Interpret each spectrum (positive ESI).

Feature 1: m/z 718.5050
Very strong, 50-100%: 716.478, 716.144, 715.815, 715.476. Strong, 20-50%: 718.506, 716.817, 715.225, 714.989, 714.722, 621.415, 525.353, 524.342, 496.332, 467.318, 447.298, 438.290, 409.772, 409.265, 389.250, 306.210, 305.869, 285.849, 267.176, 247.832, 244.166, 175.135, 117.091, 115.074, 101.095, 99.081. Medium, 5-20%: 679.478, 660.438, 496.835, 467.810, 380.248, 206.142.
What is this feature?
Low-mass fragments fit 117.091 C6H13O2+, 99.081 C6H11O+. Retention 10.2 min.

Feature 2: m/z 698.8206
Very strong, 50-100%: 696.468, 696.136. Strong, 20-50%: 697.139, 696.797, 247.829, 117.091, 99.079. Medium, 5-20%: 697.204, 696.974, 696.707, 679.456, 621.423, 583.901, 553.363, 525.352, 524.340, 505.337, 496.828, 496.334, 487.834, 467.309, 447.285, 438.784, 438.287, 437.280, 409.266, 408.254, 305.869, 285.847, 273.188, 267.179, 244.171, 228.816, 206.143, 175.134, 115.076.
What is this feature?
Low-mass fragments fit 117.091 C6H13O2+, 115.076 C6H11O2+. Retention 9.9 min.

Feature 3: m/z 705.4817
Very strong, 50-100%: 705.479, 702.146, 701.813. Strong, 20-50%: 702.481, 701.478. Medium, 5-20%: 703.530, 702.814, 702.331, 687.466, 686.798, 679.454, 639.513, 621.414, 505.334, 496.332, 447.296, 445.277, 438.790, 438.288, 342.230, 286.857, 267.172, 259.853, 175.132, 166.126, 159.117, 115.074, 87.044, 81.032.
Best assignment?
Low-mass fragments fit 159.117 C12H15+, 87.044 C4H7O2+. Retention 9.9 min.

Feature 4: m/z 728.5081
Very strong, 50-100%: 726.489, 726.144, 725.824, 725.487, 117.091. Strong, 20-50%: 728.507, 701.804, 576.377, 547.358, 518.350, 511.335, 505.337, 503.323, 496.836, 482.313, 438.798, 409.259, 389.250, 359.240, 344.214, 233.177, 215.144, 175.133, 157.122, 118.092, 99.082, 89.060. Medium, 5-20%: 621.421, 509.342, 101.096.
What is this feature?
Low-mass fragments fit 117.091 C6H13O2+, 101.096 C6H13O+, 89.060 C4H9O2+. Possible markers: 89.060 (polyethylene glycol unit). Retention 9.7 min.

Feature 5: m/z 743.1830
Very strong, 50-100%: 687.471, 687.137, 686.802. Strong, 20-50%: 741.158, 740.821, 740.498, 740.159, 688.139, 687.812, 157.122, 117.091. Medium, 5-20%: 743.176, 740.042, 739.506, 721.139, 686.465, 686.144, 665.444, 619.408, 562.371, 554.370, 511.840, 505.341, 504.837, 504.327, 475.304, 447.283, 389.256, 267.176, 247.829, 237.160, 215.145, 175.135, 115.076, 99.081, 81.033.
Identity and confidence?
Low-mass fragments fit 117.091 C6H13O2+, 115.076 C6H11O2+, 99.081 C6H11O+. Retention 9.7 min.

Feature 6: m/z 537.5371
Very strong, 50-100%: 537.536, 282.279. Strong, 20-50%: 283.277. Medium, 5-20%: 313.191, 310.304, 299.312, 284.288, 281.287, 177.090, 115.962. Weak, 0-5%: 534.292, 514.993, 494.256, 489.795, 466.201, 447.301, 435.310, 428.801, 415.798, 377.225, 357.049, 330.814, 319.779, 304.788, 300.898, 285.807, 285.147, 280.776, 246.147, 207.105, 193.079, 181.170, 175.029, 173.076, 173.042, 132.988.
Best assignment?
C34H69N2O2+; most likely C34H68N2O2 as [M+H]+. No structure assigned. This scan alone may not settle the call. Estimated probability 0.84. Retention 10.3 min.
Peak formulas, by exact mass: 282.279 C18H36NO+ | 537.536 precursor
Possible structures for C34H68N2O2 [M+H]+ (probability): N-[2-(hexadecanoylamino)ethyl]hexadecanamide, CCCCCCCCCCCCCCCC(=O)NCCNC(=O)CCCCCCCCCCCCCCC: 31% | 2-hexyl-N-[2-(2-hexyldecanoylamino)ethyl]decanamide, CCCCCCCCC(CCCCCC)C(=O)NCCNC(=O)C(CCCCCC)CCCCCCCC: 4% | none of these: 65%

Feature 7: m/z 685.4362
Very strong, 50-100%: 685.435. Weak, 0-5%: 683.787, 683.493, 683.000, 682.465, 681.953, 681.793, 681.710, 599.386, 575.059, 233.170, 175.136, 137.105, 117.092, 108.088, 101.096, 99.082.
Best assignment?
The ion is C42H63NaO4P+. This ion alone may not settle the call. Retention 10.0 min.

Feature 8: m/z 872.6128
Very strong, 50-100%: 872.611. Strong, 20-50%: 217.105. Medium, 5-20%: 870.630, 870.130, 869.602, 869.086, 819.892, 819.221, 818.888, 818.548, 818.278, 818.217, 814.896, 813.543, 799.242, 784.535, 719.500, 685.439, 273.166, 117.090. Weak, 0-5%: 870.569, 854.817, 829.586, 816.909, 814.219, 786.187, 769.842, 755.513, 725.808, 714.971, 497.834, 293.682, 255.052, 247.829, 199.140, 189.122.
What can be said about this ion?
Best ion formula, uncertain: C49H88NNaO8P+. Retention 10.1 min.

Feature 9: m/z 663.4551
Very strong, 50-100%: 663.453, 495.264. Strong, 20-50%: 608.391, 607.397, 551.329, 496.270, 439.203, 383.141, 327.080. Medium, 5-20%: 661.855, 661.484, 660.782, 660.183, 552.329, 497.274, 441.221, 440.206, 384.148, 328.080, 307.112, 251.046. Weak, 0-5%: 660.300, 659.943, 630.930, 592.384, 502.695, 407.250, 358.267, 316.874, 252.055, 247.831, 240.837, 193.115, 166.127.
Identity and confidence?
Likely Tris(2,4-di-tert-butylphenyl)phosphate, CC(C)(C)c1ccc(OP(=O)(Oc2ccc(C(C)(C)C)cc2C(C)(C)C)Oc2ccc(C(C)(C)C)cc2C(C)(C)C)c(C(C)(C)C)c1 (C42H63O4P, [M+H]+). Likely class: Organic phosphoric acids and derivatives. Estimated probability 0.81. Retention 10.0 min.
Peak formulas, by exact mass: 251.046 C12H12O4P+ | 307.112 C23H15O+ | 383.141 C22H24O4P+ | 439.203 C26H32O4P+ | 495.264 C30H40O4P+ | 551.329 C34H48O4P+ | 663.453 precursor
Possible structures for C42H63O4P [M+H]+ (probability): Tris(2,4-di-tert-butylphenyl)phosphate, CC(C)(C)c1ccc(OP(=O)(Oc2ccc(C(C)(C)C)cc2C(C)(C)C)Oc2ccc(C(C)(C)C)cc2C(C)(C)C)c(C(C)(C)C)c1: 81% | none of these: 19%

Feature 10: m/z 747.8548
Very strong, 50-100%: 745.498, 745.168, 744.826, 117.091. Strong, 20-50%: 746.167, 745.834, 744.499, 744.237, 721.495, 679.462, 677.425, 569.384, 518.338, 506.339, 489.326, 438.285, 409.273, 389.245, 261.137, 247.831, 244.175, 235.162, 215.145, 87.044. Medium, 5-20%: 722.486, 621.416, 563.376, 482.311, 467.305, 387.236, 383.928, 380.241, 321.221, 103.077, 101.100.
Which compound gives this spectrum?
Low-mass fragments fit 117.091 C6H13O2+, 87.044 C4H7O2+. Retention 10.0 min.

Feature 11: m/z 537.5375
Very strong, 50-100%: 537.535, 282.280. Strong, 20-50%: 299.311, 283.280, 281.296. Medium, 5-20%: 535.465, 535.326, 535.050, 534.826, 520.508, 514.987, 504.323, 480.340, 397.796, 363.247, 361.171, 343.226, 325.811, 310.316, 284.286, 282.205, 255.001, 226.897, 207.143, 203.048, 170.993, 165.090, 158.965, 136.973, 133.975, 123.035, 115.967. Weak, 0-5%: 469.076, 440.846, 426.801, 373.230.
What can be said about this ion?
Best ion formula, uncertain: C34H69N2O2+. This scan alone may not settle the call. Retention 10.3 min.

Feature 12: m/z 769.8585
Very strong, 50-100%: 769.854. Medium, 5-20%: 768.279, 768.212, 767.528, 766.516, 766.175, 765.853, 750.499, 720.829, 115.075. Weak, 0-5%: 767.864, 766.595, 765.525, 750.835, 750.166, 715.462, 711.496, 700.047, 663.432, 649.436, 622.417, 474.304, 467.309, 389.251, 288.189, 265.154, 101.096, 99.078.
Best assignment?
Low-mass fragments fit 115.075 C6H11O2+, 101.096 C6H13O+. Retention 9.9 min.

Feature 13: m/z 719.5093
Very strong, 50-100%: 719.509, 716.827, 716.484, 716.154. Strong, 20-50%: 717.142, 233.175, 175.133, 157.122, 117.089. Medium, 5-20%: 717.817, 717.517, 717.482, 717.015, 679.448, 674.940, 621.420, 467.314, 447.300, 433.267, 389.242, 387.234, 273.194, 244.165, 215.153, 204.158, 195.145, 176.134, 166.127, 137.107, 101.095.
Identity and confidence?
Low-mass fragments fit 157.122 C9H17O2+, 137.107 C8H13N2+. Retention 9.8 min.

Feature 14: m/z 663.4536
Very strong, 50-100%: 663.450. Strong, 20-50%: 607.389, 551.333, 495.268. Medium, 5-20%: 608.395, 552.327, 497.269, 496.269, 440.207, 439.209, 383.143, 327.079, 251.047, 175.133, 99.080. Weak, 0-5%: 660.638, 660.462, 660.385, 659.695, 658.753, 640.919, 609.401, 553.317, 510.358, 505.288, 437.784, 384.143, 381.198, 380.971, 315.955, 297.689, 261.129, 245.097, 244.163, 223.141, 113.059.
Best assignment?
The ion is C42H64O4P+. Retention 10.0 min.

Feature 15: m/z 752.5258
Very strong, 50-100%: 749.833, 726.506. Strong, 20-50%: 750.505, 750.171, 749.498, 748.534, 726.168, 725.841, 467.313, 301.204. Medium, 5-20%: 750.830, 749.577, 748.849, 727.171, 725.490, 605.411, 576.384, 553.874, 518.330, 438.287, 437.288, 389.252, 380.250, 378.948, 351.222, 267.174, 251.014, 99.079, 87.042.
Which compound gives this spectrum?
Best ion formula, uncertain: C42H75NO8P+. This scan alone may not settle the call. Retention 10.3 min.
